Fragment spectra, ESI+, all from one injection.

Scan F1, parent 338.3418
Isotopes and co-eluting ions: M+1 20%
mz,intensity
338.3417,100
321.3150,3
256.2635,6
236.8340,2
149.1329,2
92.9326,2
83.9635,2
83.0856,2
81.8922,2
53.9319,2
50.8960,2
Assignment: Best ion formula, uncertain: C22H44NO+. Eluted at 4.6 min. CE 21.
Chance of each structure for C22H43NO [M+H]+: N-cyclohexylhexadecanamide, CCCCCCCCCCCCCCCC(=O)NC1CCCCC1: 0.20; not listed: 0.80

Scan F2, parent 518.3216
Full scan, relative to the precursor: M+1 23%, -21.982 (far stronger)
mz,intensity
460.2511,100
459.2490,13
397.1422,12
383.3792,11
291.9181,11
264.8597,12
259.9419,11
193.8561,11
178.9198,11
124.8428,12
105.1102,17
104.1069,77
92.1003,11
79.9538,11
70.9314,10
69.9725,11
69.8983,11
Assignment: Composition C24H50NNaO7P+; not identified further. Some main peaks are unassigned, so the spectrum may be mixed. Eluted at 4.6 min. CE 21.

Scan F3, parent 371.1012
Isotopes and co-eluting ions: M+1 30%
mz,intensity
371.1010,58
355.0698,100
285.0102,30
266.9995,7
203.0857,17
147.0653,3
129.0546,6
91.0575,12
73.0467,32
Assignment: Reads as siloxane background ion. Eluted at 4.6 min. CE 21.

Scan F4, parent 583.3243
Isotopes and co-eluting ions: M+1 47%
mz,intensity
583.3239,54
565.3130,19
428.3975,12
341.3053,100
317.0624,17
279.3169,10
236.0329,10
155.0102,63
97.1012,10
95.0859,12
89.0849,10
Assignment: Likely the lipid LPI 18:0 (C27H53O12P, [M+H-H2O]+). Eluted at 4.6 min. CE 21.

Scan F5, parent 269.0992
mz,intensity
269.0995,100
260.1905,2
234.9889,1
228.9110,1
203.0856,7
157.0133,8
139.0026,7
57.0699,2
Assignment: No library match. No formula scored well. Eluted at 4.6 min. CE 21.

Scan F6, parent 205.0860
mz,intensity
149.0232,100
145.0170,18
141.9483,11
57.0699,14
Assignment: Composition C12H13O3+; not identified further. Eluted at 4.6 min. CE 21.
Chance of each structure for C12H14O4 [M+H-H2O]+: Diethyl phthalate, CCOC(=O)c1ccccc1C(=O)OCC: 0.30; Monobutyl phthalate, CCCCOC(=O)c1ccccc1C(=O)O: 0.05; not listed: 0.65

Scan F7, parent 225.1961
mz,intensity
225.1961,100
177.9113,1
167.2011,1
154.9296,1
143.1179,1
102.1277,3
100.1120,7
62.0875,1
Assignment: [M+H]+ of C13H24N2O, probably Dicyclohexylurea, O=C(NC1CCCCC1)NC1CCCCC1. Class: Organic carbonic acids and derivatives. Eluted at 4.6 min. CE 21.
Chance of each structure for C13H24N2O [M+H]+: Dicyclohexylurea, O=C(NC1CCCCC1)NC1CCCCC1: 0.89; not listed: 0.11

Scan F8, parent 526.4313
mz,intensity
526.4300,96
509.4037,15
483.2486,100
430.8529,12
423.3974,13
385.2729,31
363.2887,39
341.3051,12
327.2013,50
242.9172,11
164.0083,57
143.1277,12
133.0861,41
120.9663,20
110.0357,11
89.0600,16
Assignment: C27H60NO8+; most likely C27H56O8 as [M+NH4]+. No structure assigned. The spectrum may be mixed. Eluted at 4.6 min. CE 21.

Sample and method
Organism: Homo sapiens; human cytomegalovirus
Instrument: Thermo Orbitrap Exploris 240
Study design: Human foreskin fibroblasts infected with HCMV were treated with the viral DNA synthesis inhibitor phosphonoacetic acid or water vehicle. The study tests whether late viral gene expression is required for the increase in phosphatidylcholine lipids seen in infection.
Run details: material: cultured primary fibroblast cells; strain: primary human foreskin fibroblasts (HFF); dose: 100 ug/mL; method: positive mode, reversed phase C18; time: 72 hours post infection; treatment: HCMV infection with phosphonoacetic acid
Project: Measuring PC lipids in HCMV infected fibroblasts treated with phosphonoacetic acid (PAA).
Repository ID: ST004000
